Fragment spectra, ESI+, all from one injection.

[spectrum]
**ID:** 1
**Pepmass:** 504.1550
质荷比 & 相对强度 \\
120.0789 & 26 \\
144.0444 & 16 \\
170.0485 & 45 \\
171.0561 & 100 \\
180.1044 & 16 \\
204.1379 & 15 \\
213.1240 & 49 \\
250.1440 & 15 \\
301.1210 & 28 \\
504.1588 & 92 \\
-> Unassigned. Elutes at 6.8 min.

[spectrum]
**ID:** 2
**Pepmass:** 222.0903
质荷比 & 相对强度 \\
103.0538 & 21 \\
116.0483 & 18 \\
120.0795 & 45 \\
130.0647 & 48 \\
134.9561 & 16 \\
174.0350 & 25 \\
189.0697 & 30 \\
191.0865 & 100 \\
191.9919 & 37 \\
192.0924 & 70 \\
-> Tentative formulas, best first: C15H12NO+, score 0.82. The first would be C15H11NO as [M+H]+. Elutes at 7.0 min.

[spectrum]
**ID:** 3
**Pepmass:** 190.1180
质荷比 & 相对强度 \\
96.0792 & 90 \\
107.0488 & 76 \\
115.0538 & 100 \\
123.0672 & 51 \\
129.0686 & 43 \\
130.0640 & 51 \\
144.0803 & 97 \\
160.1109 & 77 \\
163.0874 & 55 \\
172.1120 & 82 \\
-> No annotation. Elutes at 7.1 min.

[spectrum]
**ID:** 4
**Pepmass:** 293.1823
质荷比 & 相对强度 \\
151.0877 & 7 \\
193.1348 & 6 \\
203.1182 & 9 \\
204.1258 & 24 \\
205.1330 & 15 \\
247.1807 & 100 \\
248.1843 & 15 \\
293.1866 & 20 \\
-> Tentative formulas, best first: C16H25N2O3+, score 0.76. The first would be C16H24N2O3 as [M+H]+. Elutes at 7.2 min.

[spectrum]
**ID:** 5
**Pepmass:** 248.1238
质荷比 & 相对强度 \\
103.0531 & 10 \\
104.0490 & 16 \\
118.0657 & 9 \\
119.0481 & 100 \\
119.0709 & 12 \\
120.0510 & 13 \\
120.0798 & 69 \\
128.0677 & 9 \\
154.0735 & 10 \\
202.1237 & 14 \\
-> Tentative formulas, best first: C14H18NO3+, score 0.20. Elutes at 7.6 min.

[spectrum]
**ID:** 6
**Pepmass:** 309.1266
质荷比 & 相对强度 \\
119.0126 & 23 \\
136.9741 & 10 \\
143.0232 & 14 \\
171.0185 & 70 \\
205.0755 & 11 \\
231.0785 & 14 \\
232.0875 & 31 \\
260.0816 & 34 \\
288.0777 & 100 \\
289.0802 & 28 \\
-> Probably not a sample metabolite as such: calcium adduct ion, CaC11H27NO4S+. (p = 0.56). Elutes at 8.2 min.

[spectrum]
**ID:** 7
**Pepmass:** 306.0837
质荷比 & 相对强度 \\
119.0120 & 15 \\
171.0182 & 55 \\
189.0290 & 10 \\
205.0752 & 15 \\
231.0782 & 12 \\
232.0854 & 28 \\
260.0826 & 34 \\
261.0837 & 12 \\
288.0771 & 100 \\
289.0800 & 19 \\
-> Losses from the precursor: C2H2O3 to 232.0854. Tentative composition C17H12N3O3+. (p = 0.63). Elutes at 8.2 min.

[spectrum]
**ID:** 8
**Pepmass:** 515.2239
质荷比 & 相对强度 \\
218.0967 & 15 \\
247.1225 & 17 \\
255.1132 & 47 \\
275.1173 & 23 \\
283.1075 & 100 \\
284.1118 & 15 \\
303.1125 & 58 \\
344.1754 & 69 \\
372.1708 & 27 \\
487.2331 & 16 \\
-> Losses from the precursor: CO to 487.2331. Ion C29H31N4O5+, likely [M+H]+ of C29H30N4O5; structure open. (p = 0.87). Elutes at 8.4 min.

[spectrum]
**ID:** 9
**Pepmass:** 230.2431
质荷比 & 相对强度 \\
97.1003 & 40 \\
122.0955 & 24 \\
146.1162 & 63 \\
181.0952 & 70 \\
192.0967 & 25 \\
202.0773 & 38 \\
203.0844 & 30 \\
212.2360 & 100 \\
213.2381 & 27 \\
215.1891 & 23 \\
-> Unassigned. Elutes at 8.5 min.

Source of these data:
Source: Photorhabdus or Xenorhabdus
Acquired on: impact
Preparation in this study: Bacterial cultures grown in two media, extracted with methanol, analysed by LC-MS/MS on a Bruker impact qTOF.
Material: bacterial culture extract
Method: Bruker impact qTOF LC-MS/MS
Extract: methanol
Dataset: PhotoXeno Thai screen
